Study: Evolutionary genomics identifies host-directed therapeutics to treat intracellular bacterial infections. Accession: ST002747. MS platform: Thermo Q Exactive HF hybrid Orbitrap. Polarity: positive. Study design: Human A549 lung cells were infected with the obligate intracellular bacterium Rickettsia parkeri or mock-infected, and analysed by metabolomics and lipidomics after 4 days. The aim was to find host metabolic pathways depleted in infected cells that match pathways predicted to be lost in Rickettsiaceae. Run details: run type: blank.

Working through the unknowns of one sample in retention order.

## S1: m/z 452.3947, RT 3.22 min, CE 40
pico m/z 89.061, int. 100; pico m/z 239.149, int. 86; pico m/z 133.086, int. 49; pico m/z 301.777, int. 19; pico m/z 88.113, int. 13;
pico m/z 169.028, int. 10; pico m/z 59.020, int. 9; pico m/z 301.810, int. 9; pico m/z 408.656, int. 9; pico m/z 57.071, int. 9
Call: Likely CCCCCCCCCCCCCCOCCOCCOCCOCCOCCO or a close isomer (C24H50O6, [M+NH4]+). Class: Organooxygen compounds.
Assigned peaks: 57.071 C4H9+
Possible structures for C24H50O6 [M+NH4]+ (probability): CCCCCCCCCCCCCCOCCOCCOCCOCCOCCO 0.72 | other 0.28

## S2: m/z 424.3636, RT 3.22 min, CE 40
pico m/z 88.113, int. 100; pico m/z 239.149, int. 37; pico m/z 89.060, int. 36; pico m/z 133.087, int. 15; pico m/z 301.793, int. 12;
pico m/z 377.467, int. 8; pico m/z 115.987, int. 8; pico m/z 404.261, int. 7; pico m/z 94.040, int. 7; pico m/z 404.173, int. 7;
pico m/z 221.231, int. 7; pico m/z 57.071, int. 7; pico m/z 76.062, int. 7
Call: Tentative composition C22H50NO6+. Class: Organooxygen compounds. This scan alone may not settle the call.
Assigned peaks: 57.071 C4H9+

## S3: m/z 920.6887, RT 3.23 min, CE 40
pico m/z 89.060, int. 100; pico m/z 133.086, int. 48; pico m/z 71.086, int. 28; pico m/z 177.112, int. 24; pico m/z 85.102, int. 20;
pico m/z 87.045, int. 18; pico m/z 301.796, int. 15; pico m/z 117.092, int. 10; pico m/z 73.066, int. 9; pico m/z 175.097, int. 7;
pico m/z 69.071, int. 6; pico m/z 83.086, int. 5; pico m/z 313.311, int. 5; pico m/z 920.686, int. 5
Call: Tentatively CCCCCCCCCCCCCCCCOCCOCCOCCOCCOCCOCCOCCOCCOCCOCCOCCOCCOCCOCCOCCO or a related isomer (C46H94O16, [M+NH4]+). Class: Organooxygen compounds.
Assigned peaks: 920.686 C46H98NO16+ precursor | 175.097 C8H15O4+ | 133.086 C6H13O3+ | 117.092 C6H13O2+ | 89.060 C4H9O2+ | 87.045 C4H7O2+ | 85.102 C6H13+ | 83.086 C6H11+ | 73.066 C4H9O+ | 71.086 C5H11+ | 69.071 C5H9+
Possible structures for C46H94O16 [M+NH4]+ (probability): CCCCCCCCCCCCCCCCOCCOCCOCCOCCOCCOCCOCCOCCOCCOCCOCCOCCOCCOCCOCCO 0.37 | other 0.63

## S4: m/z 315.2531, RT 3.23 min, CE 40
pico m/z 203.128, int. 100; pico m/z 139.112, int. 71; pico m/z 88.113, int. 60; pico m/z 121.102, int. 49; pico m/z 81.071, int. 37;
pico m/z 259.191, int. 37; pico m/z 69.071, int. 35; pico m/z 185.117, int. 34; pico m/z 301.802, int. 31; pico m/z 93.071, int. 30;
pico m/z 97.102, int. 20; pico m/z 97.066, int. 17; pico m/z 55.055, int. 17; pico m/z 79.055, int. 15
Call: [M+H]+ of C18H34O4; best candidate, uncertain: Dibutyl sebacate, CCCCOC(=O)CCCCCCCCC(=O)OCCCC. Class: Fatty Acyls.
Assigned peaks: 185.117 C10H17O3+ | 139.112 C9H15O+ | 121.102 C9H13+ | 97.102 C7H13+ | 97.066 C6H9O+ | 93.071 C7H9+ | 81.071 C6H9+ | 79.055 C6H7+ | 69.071 C5H9+ | 55.055 C4H7+
Possible structures for C18H34O4 [M+H]+ (probability): Dibutyl sebacate, CCCCOC(=O)CCCCCCCCC(=O)OCCCC 0.69 | 1-O-butyl 10-O-(2-methylpropyl) decanedioate, CCCCOC(=O)CCCCCCCCC(=O)OCC(C)C 0.04 | other 0.27

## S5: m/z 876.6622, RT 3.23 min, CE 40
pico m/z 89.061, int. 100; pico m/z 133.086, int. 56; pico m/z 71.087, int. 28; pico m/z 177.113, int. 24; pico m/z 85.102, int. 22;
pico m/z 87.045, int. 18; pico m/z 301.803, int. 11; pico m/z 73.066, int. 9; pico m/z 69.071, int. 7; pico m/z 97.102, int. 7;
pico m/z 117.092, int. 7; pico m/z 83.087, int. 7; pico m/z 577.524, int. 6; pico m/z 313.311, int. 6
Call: Tentatively CCCCCCCCCCCCCCCCOCCOCCOCCOCCOCCOCCOCCOCCOCCOCCOCCOCCOCCOCCO or a related isomer (C44H90O15, [M+NH4]+). Class: Organooxygen compounds.
Assigned peaks: 177.113 C8H17O4+ | 133.086 C6H13O3+ | 117.092 C6H13O2+ | 97.102 C7H13+ | 89.061 C4H9O2+ | 87.045 C4H7O2+ | 85.102 C6H13+ | 83.087 C6H11+ | 73.066 C4H9O+ | 71.087 C5H11+ | 69.071 C5H9+
Possible structures for C44H90O15 [M+NH4]+ (probability): CCCCCCCCCCCCCCCCOCCOCCOCCOCCOCCOCCOCCOCCOCCOCCOCCOCCOCCOCCO 0.43 | other 0.57

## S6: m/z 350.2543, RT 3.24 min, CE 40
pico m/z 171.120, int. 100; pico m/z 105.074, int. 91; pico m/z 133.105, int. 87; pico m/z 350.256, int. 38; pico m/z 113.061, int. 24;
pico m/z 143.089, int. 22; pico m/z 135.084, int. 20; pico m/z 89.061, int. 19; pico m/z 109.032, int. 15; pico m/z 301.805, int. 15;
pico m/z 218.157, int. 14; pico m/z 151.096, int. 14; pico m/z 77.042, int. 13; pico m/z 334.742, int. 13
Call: Small ions: 113.061 C6H9O2+, 89.061 C4H9O2+. Possible markers: 89.061 (polyethylene glycol unit). No formula scored well. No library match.

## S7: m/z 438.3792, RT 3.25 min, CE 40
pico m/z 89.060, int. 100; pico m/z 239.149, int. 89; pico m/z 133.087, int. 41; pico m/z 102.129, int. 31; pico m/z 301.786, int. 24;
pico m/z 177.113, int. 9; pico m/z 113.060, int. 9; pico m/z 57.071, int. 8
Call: Tentative composition C23H52NO6+. Class: Organooxygen compounds.
Assigned peaks: 113.060 C6H9O2+ | 57.071 C4H9+

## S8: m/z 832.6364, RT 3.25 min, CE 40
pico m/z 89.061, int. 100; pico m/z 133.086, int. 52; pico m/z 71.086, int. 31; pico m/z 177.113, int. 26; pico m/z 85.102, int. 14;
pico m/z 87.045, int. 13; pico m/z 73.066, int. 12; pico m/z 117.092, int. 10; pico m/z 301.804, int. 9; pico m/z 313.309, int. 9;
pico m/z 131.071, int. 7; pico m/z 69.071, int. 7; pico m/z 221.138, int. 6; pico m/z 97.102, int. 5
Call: Tentatively CCCCCCCCCCCCCCCCOCCOCCOCCOCCOCCOCCOCCOCCOCCOCCOCCOCCOCCO or a related isomer (C42H86O14, [M+NH4]+). Class: Organooxygen compounds.
Assigned peaks: 177.113 C8H17O4+ | 133.086 C6H13O3+ | 131.071 C6H11O3+ | 117.092 C6H13O2+ | 97.102 C7H13+ | 89.061 C4H9O2+ | 87.045 C4H7O2+ | 85.102 C6H13+ | 73.066 C4H9O+ | 71.086 C5H11+ | 69.071 C5H9+
Possible structures for C42H86O14 [M+NH4]+ (probability): CCCCCCCCCCCCCCCCOCCOCCOCCOCCOCCOCCOCCOCCOCCOCCOCCOCCOCCO 0.56 | other 0.44

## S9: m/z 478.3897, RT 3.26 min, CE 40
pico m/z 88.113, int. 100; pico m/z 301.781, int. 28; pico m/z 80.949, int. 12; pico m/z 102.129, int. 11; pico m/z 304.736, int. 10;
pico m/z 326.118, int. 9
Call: Tentative composition C29H52NO4+. Class: Steroids and steroid derivatives.
Assigned peaks: 102.129 C6H16N+ | 88.113 C5H14N+

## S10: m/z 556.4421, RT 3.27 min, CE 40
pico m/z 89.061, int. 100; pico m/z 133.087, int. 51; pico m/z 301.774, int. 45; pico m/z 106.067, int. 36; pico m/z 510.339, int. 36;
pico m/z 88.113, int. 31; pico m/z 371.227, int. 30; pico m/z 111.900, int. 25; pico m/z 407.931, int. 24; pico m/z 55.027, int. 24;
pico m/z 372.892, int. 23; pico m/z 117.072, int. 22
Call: Tentative composition C28H62NO9+.

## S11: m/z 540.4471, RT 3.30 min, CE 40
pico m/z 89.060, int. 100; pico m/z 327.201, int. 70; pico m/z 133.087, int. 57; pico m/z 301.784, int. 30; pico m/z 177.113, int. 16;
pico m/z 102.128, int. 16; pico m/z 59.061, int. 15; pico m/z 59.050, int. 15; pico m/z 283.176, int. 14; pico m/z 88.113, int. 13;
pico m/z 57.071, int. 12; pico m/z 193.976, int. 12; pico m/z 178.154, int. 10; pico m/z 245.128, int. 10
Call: Tentatively CCCCCCCCCCCCCCOCCOCCOCCOCCOCCOCCOCCO or a related isomer (C28H58O8, [M+NH4]+). Class: Organooxygen compounds.
Assigned peaks: 59.050 C3H7O+ | 57.071 C4H9+
Possible structures for C28H58O8 [M+NH4]+ (probability): CCCCCCCCCCCCCCOCCOCCOCCOCCOCCOCCOCCO 0.56 | other 0.44

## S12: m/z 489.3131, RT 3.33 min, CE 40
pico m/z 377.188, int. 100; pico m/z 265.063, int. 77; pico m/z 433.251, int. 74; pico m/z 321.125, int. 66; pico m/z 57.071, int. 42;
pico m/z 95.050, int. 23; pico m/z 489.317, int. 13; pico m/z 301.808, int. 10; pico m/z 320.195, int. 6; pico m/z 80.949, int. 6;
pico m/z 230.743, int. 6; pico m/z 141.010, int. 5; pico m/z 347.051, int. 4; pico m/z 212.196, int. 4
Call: Tentative composition C29H46O4P+. This ion alone may not settle the call.

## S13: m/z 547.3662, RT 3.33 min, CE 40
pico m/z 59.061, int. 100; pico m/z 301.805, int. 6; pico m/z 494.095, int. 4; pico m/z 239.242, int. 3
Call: Tentative composition C31H52N2O4P+. This ion alone may not settle the call.
Assigned peaks: 59.061 C2H7N2+

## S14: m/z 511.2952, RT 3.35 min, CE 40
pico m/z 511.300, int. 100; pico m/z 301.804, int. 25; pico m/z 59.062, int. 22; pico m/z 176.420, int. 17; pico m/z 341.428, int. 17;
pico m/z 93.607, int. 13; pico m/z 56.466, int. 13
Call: Tentative composition C29H45NaO4P+. This ion alone may not settle the call. Some main peaks are unassigned, so the spectrum may be mixed.

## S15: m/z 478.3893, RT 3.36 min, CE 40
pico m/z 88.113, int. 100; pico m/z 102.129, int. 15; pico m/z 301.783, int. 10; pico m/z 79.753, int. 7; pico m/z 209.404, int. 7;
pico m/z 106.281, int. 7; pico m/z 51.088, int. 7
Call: The ion is C29H52NO4+. Class: Steroids and steroid derivatives.
Assigned peaks: 102.129 C6H16N+ | 88.113 C5H14N+

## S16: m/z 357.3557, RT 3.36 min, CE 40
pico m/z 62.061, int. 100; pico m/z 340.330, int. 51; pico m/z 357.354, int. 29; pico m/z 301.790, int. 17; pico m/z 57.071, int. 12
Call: Likely Arachidoyl Ethanolamide, CCCCCCCCCCCCCCCCCCCC(=O)NCCO or a close isomer (C22H45NO2, [M+H]+). Class: Organonitrogen compounds. The selected precursor is its M+1 isotope peak.

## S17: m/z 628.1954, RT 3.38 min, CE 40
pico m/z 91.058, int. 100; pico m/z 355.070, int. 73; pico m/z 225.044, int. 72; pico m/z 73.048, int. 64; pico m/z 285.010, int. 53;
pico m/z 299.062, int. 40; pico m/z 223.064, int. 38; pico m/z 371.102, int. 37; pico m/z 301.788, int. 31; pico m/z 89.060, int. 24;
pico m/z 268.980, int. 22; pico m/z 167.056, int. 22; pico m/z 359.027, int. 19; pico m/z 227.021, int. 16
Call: Small ions: 89.060 C4H9O2+. Possible markers: 89.060 (polyethylene glycol unit). No formula scored well. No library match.

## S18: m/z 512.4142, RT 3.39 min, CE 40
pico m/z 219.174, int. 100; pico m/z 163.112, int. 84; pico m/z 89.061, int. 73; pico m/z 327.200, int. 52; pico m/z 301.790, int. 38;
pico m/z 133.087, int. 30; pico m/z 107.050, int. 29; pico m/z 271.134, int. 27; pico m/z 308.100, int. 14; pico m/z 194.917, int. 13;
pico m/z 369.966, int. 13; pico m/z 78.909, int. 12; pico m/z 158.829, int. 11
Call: The ion is C26H58NO8+. This scan alone may not settle the call.

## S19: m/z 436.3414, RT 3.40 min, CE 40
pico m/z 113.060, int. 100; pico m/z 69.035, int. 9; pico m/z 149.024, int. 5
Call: C26H46NO4+; most likely C26H42O4 as [M+NH4]+. No structure assigned. The spectrum may be mixed.
Assigned peaks: 149.024 C8H5O3+ | 113.060 C6H9O2+ | 69.035 C4H5O+

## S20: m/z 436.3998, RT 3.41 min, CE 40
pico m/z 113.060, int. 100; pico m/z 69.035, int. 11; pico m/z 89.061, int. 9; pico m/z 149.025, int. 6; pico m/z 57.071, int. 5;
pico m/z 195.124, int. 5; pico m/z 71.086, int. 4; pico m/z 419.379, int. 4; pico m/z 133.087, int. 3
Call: Tentative composition C24H54NO5+. The call may need more than this one scan. The spectrum may be mixed.
Assigned peaks: 195.124 C8H19O5+ | 113.060 C6H9O2+ | 69.035 C4H5O+ | 57.071 C4H9+
Possible structures for C24H50O5 [M+NH4]+ (probability): 2-[2-[2-(2-hexadecoxyethoxy)ethoxy]ethoxy]ethanol, CCCCCCCCCCCCCCCCOCCOCCOCCOCCO 0.51 | other 0.49

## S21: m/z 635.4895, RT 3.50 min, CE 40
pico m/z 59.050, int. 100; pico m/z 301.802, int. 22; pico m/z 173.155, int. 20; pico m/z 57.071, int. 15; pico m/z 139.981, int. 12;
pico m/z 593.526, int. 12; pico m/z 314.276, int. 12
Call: Small ions: 173.155 C10H21O2+, 59.050 C3H7O+. No formula scored well. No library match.

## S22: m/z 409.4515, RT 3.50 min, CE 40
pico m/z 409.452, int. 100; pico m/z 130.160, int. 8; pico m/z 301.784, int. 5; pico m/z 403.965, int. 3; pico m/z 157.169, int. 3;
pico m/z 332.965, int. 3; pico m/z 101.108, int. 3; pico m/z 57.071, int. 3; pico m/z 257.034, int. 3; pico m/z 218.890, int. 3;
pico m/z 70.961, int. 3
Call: The ion is C27H57N2+. This ion alone may not settle the call.

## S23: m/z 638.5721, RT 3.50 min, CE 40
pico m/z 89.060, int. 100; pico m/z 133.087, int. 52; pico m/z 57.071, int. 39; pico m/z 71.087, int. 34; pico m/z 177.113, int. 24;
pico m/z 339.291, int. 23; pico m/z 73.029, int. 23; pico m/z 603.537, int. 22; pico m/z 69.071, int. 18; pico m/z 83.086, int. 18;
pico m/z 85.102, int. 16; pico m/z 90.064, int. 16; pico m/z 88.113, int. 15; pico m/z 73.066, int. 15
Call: Tentative composition C39H76NO5+. The spectrum may be mixed.
Assigned peaks: 603.537 C39H71O4+ (H2O + NH3 lost) | 339.291 C21H39O3+ | 85.102 C6H13+ | 83.086 C6H11+ | 73.066 C4H9O+ | 73.029 C3H5O2+ | 71.087 C5H11+ | 69.071 C5H9+ | 57.071 C4H9+

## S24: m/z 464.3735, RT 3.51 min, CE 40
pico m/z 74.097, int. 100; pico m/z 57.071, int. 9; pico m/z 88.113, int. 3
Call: Tentative composition C28H50NO4+.
Assigned peaks: 57.071 C4H9+

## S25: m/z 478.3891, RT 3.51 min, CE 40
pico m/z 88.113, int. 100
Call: The ion is C29H52NO4+. Class: Steroids and steroid derivatives.
Assigned peaks: 88.113 C5H14N+

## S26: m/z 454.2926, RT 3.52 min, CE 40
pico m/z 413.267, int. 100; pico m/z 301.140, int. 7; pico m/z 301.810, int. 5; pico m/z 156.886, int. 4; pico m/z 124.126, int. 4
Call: Tentative composition C26H41NNaO4+. This ion alone may not settle the call.

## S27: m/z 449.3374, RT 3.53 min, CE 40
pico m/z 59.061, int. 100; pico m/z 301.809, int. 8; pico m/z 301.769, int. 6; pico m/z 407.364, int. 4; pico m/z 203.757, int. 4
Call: Tentative composition C26H45N2O4+.
Assigned peaks: 59.061 C2H7N2+
Possible structures for C26H41NO4 [M+NH4]+ (probability): CC(CCC(=O)NCC(=O)O)C1CCC2C3CC=C4CC(O)CCC4(C)C3CCC12C 0.15 | other 0.85

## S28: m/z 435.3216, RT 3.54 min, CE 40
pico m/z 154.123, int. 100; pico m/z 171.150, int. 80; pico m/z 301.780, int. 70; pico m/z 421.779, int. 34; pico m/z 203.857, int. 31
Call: Tentative composition C25H43N2O4+.
Assigned peaks: 171.150 C9H19N2O+ | 154.123 C9H16NO+

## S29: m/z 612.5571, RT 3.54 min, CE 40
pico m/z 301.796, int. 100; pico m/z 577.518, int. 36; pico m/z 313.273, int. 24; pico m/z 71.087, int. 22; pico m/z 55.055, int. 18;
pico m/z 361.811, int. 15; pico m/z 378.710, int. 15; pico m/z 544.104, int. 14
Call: Tentative composition C37H74NO5+. Some main peaks are unassigned, so the spectrum may be mixed.
